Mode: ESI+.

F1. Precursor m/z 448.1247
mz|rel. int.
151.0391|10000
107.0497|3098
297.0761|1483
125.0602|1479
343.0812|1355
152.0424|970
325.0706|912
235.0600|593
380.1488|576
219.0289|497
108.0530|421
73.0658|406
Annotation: Fragments with one fitting formula: 125.0602 C7H9O2+, 107.0497 C7H7O+. Formula: undetermined. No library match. Eluted at 5.2 min.

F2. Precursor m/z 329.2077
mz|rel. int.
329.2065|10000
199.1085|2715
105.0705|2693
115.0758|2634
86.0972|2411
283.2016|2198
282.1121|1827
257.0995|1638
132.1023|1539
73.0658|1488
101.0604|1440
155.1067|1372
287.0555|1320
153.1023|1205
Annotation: Ranked ion formulas (unconfirmed): C16H29N2O5+ (score 0.71, explains 77%). Top candidate: [M+H]+ of C16H28N2O5. If C16H29N2O5+: main product ions: 283.2016 C15H27N2O3+, 199.1085 C9H15N2O3+, 155.1067 C9H15O2+, 153.1023 C8H13N2O+, 132.1023 C6H14NO2+, 115.0758 C6H11O2+, 105.0705 C8H9+, 101.0604 C5H9O2+, 86.0972 C5H12N+, 73.0658 C4H9O+. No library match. Eluted at 5.2 min.

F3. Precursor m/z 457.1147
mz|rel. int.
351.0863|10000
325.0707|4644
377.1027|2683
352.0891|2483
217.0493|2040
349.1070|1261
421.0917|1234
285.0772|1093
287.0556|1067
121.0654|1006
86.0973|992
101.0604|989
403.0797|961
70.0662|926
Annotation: Fragments with one fitting formula: 101.0604 C5H9O2+, 86.0973 C5H12N+, 70.0662 C4H8N+. Formula: undetermined. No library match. Eluted at 5.2 min.

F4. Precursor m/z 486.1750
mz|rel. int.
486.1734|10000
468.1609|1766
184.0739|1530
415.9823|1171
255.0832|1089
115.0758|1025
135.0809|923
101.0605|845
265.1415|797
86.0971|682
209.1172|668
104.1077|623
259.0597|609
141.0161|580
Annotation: Fragments with one fitting formula: 115.0758 C6H11O2+, 104.1077 C5H14NO+, 101.0605 C5H9O2+, 86.0971 C5H12N+. Often a marker: 104.1077 (choline); isomers are possible. Formula: undetermined. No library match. Eluted at 5.3 min.

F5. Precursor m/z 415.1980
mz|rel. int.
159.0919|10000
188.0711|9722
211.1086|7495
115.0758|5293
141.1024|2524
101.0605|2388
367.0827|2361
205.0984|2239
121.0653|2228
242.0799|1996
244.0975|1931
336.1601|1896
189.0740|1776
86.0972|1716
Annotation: Ion C21H27N4O5+, likely [M+H]+ of C21H26N4O5; structure open. Eluted at 5.3 min.
Peaks: 86.0972 C5H12N+ | 101.0605 C5H9O2+ | 115.0758 C6H11O2+ | 141.1024 C7H13N2O+ | 159.0919 C10H11N2+ | 188.0711 C11H10NO2+ | 205.0984 C11H13N2O2+ | 211.1086 C10H15N2O3+ | 242.0799 C12H10N4O2+• | 244.0975 C14H14NO3+

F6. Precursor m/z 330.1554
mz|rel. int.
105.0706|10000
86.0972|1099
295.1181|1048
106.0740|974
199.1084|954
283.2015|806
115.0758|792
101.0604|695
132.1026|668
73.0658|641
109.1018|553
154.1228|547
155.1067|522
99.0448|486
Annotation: Fragments with one fitting formula: 132.1026 C6H14NO2+, 115.0758 C6H11O2+, 109.1018 C8H13+, 105.0706 C8H9+, 101.0604 C5H9O2+, 86.0972 C5H12N+, 73.0658 C4H9O+. Formula: undetermined. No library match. Eluted at 5.3 min.

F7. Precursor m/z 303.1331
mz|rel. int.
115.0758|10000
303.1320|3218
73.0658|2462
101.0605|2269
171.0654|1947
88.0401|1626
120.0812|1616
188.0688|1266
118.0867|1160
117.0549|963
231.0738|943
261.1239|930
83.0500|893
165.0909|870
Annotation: Fragments with one fitting formula: 120.0812 C8H10N+, 118.0867 C5H12NO2+, 117.0549 C5H9O3+, 115.0758 C6H11O2+, 101.0605 C5H9O2+, 88.0401 C3H6NO2+, 83.0500 C5H7O+, 73.0658 C4H9O+. Often a marker: 120.0812 (phenylalanine immonium); isomers are possible. Ranked ion formulas (unconfirmed): C16H19N2O4+ (score 0.44, explains 87%). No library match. Eluted at 5.3 min.

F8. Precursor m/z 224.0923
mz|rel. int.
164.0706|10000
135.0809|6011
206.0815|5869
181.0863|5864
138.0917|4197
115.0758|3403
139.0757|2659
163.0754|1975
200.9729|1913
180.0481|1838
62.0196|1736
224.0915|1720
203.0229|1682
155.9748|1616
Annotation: Losses from the precursor: H2O to 206.0815, HNCO to 181.0863, C3H2O3 to 138.0917. Ranked ion formulas (unconfirmed): C11H14NO4+ (score 0.89, explains 69%). Top candidate: [M+H]+ of C11H13NO4. If C11H14NO4+: main product ions: 206.0815 C11H12NO3+, 181.0863 C10H13O3+, 164.0706 C9H10NO2+, 163.0754 C10H11O2+, 139.0757 C8H11O2+, 138.0917 C8H12NO+, 115.0758 C6H11O2+. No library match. Eluted at 5.3 min.

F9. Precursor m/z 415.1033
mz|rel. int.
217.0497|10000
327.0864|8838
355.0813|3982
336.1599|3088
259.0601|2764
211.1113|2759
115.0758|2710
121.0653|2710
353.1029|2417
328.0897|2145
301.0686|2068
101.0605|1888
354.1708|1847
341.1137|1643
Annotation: Fragments with one fitting formula: 115.0758 C6H11O2+, 101.0605 C5H9O2+. Ranked ion formulas (unconfirmed): C19H19ClF3N2O3+ (score 0.50, explains 90%); C18H19F3N2O4P+ (score 0.44, explains 90%). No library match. Eluted at 5.3 min.

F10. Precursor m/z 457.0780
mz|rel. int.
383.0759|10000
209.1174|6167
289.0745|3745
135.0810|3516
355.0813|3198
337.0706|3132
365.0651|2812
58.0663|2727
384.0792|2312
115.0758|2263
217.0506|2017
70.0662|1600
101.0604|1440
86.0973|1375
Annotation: Fragments with one fitting formula: 115.0758 C6H11O2+, 101.0604 C5H9O2+, 86.0973 C5H12N+, 70.0662 C4H8N+. Often a marker: 70.0662 (proline immonium); isomers are possible. Formula: undetermined. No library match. Eluted at 5.4 min.

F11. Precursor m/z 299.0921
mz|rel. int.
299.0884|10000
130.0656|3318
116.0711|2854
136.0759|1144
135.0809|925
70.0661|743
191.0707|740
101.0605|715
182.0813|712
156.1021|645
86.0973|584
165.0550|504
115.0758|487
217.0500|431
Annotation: Fragments with one fitting formula: 130.0656 C9H8N+, 116.0711 C5H10NO2+, 115.0758 C6H11O2+, 101.0605 C5H9O2+, 86.0973 C5H12N+, 70.0661 C4H8N+. Often a marker: 130.0656 (indole methylene), 86.0973 (leucine or isoleucine immonium), 70.0661 (proline immonium); isomers are possible. Formula: undetermined. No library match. Eluted at 5.4 min.

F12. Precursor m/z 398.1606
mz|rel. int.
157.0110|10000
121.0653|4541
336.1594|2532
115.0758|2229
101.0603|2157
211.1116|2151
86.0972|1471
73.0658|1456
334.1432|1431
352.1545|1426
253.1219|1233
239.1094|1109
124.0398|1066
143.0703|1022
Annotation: Ion formula probably C22H24NO6+. A better scan would help confirm this. Eluted at 5.4 min.
Peaks: 73.0658 C4H9O+ | 86.0972 C5H12N+ | 101.0603 C5H9O2+ | 115.0758 C6H11O2+ | 124.0398 C6H6NO2+ | 143.0703 C7H11O3+ | 211.1116 C15H15O+ | 253.1219 C17H17O2+ | 334.1432 C21H20NO3+ | 336.1594 C21H22NO3+ | 352.1545 C21H22NO4+

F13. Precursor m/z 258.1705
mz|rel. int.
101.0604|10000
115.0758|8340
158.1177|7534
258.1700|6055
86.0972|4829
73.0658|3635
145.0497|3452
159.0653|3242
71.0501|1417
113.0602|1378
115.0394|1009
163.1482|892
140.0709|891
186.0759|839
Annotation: Ion formula probably C13H24NO4+. The call may need more than this one scan. Eluted at 5.4 min.
Peaks: 71.0501 C4H7O+ | 73.0658 C4H9O+ | 101.0604 C5H9O2+ | 113.0602 C6H9O2+ | 115.0394 C5H7O3+ | 115.0758 C6H11O2+ | 145.0497 C6H9O4+ | 158.1177 C8H16NO2+ | 159.0653 C7H11O4+ | 163.1482 C12H19+ | 186.0759 C8H12NO4+ | 258.1700 precursor

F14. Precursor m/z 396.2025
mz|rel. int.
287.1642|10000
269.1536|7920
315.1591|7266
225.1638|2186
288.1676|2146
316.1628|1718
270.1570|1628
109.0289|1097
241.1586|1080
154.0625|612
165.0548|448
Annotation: Ion C20H30NO7+, likely [M+NH4]+ of C20H26O7; structure open. Eluted at 5.5 min.
Peaks: 109.0289 C6H5O2+ | 165.0548 C9H9O3+ | 225.1638 C17H21+ | 241.1586 C17H21O+ | 269.1536 C18H21O2+ | 287.1642 C18H23O3+ | 315.1591 C19H23O4+

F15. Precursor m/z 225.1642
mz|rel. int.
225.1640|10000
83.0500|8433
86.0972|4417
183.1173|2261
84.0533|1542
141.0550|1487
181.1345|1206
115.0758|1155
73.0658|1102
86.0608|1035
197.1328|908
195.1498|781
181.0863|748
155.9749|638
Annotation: Losses from the precursor: C2H4 to 197.1328, C3H6 to 183.1173. Formula: undetermined. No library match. Eluted at 5.5 min.

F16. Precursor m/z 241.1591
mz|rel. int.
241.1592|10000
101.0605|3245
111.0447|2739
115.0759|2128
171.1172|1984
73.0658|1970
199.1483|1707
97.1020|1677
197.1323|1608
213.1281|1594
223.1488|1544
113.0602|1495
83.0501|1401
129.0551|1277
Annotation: Ion formula probably C17H21O+. May be an in-source fragment. Eluted at 5.5 min.
Peaks: 73.0658 C4H9O+ | 83.0501 C5H7O+ | 97.1020 C7H13+ | 171.1172 C13H15+ | 197.1323 C15H17+ | 199.1483 C15H19+ | 213.1281 C15H17O+ | 223.1488 C17H19+ | 241.1592 precursor

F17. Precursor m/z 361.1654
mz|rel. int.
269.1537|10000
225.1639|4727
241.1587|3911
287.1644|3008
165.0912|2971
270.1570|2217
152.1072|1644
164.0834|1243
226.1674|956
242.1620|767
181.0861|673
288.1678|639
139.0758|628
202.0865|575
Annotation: Ion C20H25O6+, likely [M+H]+ of C20H24O6; structure open. Eluted at 5.5 min.
Peaks: 139.0758 C8H11O2+ | 164.0834 C10H12O2+• | 165.0912 C10H13O2+ | 181.0861 C10H13O3+ | 225.1639 C17H21+ | 241.1587 C17H21O+ | 269.1537 C18H21O2+ | 287.1644 C18H23O3+

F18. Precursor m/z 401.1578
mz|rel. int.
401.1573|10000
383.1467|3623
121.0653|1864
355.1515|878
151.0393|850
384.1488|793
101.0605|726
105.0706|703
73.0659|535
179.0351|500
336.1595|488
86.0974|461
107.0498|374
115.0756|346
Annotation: Fragments with one fitting formula: 107.0498 C7H7O+, 105.0706 C8H9+, 101.0605 C5H9O2+, 86.0974 C5H12N+, 73.0659 C4H9O+. Formula: undetermined. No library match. Eluted at 5.5 min.

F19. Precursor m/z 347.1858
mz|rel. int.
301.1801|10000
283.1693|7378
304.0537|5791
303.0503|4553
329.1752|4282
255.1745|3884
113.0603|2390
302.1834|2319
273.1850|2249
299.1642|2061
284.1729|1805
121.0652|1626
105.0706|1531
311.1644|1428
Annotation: Ion C20H27O5+, likely [M+H]+ of C20H26O5; structure open. Eluted at 5.5 min.
Peaks: 105.0706 C8H9+ | 113.0603 C6H9O2+ | 255.1745 C18H23O+ | 273.1850 C18H25O2+ | 283.1693 C19H23O2+ | 299.1642 C19H23O3+ | 301.1801 C19H25O3+ | 311.1644 C20H23O3+ | 329.1752 C20H25O4+
Chance of each structure for C20H26O5 [M+H]+: Gibberellin A37, C=C1CC23CC1CCC2C12CCC(O)C(C)(C(=O)OC1)C2C3C(=O)O, p=0.09 | Gibberellin A44, C=C1CC23CC1(O)CCC2C12CCCC(C)(C(=O)OC1)C2C3C(=O)O, p=0.06 | 1beta-methyl-gibberellin A4, C=C1CC23CC1CCC2C12OC(=O)C(C)(C(O)CC1C)C2C3C(=O)O, p=0.04 | something else, p=0.81

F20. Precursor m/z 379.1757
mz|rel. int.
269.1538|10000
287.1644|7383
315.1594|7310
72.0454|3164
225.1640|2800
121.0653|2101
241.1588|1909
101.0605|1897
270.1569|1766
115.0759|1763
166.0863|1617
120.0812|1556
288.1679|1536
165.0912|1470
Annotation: Ranked ion formulas (unconfirmed): C21H23N4O3+ (score 0.58, explains 88%). Top candidate: [M+H]+ of C21H22N4O3. If C21H23N4O3+: peaks explained: 269.1538 C18H21O2+, 241.1588 C17H21O+, 225.1640 C17H21+, 166.0863 C9H12NO2+, 165.0912 C10H13O2+, 120.0812 C8H10N+, 115.0759 C6H11O2+, 101.0605 C5H9O2+, 72.0454 C3H6NO+. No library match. Eluted at 5.5 min.

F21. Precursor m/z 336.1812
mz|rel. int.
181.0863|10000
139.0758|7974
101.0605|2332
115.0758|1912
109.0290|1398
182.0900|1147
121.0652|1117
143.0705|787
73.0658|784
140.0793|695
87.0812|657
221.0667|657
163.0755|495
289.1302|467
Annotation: Ranked ion formulas (unconfirmed): C18H26NO5+ (score 0.58, explains 82%). If C18H26NO5+: peaks explained: 181.0863 C10H13O3+, 163.0755 C10H11O2+, 143.0705 C7H11O3+, 139.0758 C8H11O2+, 115.0758 C6H11O2+, 109.0290 C6H5O2+, 101.0605 C5H9O2+, 87.0812 C5H11O+, 73.0658 C4H9O+. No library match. Eluted at 5.5 min.

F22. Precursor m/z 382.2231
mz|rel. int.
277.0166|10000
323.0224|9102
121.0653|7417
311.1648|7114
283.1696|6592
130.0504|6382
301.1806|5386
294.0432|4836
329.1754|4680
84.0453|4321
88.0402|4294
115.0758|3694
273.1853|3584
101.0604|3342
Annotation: Ion formula probably C20H32NO6+. Eluted at 5.5 min.
Peaks: 101.0604 C5H9O2+ | 115.0758 C6H11O2+ | 273.1853 C18H25O2+ | 283.1696 C19H23O2+ | 301.1806 C19H25O3+ | 311.1648 C20H23O3+ | 329.1754 C20H25O4+

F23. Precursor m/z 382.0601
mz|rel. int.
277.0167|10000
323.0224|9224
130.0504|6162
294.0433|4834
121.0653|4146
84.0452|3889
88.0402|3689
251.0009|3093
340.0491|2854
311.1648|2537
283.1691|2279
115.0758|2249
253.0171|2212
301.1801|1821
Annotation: Losses from the precursor: C5H7NO3 to 253.0171. Fragments with one fitting formula: 130.0504 C5H8NO3+, 115.0758 C6H11O2+, 88.0402 C3H6NO2+, 84.0452 C4H6NO+. Often a marker: 84.0452 (glutamate or glutamine fragment); isomers are possible. Ranked ion formulas (unconfirmed): C16H16NO8S+ (score 0.13, explains 77%). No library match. Eluted at 5.5 min.

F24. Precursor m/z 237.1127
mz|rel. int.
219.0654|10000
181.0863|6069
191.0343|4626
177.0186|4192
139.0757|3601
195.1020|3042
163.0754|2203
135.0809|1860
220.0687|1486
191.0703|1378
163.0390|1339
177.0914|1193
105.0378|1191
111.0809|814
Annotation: Ion formula probably C13H17O4+. The call may need more than this one scan. Much of the strong signal is not assigned to this ion. Eluted at 5.6 min.

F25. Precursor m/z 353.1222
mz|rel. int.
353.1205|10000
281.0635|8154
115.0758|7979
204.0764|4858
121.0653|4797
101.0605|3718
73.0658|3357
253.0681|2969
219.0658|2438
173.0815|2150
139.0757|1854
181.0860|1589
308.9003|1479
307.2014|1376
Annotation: Fragments with one fitting formula: 115.0758 C6H11O2+, 101.0605 C5H9O2+, 73.0658 C4H9O+. Formula: undetermined. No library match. Eluted at 5.6 min.

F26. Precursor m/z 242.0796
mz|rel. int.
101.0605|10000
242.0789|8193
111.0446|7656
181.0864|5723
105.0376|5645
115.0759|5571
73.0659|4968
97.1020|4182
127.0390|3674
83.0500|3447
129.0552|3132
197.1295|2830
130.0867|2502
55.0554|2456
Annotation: Ion formula probably C12H13NNaO3+. Another ion of the same compound would help confirm this. Eluted at 5.6 min.
Peaks: 55.0554 C4H7+ | 73.0659 C4H9O+ | 83.0500 C5H7O+ | 101.0605 C5H9O2+ | 111.0446 C6H7O2+ | 115.0759 C6H11O2+ | 127.0390 C6H7O3+ | 129.0552 C6H9O3+ | 242.0789 precursor

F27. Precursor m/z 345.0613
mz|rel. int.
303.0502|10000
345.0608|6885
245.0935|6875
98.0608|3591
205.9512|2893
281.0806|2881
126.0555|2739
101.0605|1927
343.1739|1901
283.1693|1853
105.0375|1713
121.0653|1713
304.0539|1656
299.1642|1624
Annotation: Fragments with one fitting formula: 126.0555 C6H8NO2+, 101.0605 C5H9O2+, 98.0608 C5H8NO+. Formula: undetermined. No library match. Eluted at 5.7 min.

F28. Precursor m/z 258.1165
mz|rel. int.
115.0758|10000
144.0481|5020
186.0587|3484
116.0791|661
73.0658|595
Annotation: Fragments with one fitting formula: 115.0758 C6H11O2+, 73.0658 C4H9O+. Ranked ion formulas (unconfirmed): C12H20NO3S+ (score 0.41, explains 77%). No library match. Eluted at 5.7 min.

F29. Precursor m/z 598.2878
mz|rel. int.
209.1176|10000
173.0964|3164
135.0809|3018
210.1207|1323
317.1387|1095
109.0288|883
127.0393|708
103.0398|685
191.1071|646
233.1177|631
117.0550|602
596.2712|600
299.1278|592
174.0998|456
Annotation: Fragments with one fitting formula: 117.0550 C5H9O3+, 109.0288 C6H5O2+, 103.0398 C4H7O3+. Formula: undetermined. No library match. Eluted at 5.7 min.

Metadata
Organism or sample type: Fusarium fujikuroi
Instrument: Q Exactive
Sample: material: culture extract; medium: low-nitrogen ICI medium (6 mM NH4NO3); treatment: conditioned medium of R. solanacearum GMI1000 (ralsolamycin producer)
Project: Fusarium
